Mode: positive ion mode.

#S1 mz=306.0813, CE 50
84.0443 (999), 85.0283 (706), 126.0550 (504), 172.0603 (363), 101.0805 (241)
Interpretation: Best ion formula, uncertain: C11H16NO9+. It comes off at 13.0 min.
Peak formulas, by exact mass: 172.0603 C7H10NO4+ | 126.0550 C6H8NO2+ | 85.0283 C4H5O2+ | 84.0443 C4H6NO+

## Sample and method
Organism or sample type: Escherichia coli
MS platform: Thermo Orbitrap Exploris 240
Treatment: untreated growth control
Strain: clinical isolate
Time: 2 h
Material: culture supernatant
Sample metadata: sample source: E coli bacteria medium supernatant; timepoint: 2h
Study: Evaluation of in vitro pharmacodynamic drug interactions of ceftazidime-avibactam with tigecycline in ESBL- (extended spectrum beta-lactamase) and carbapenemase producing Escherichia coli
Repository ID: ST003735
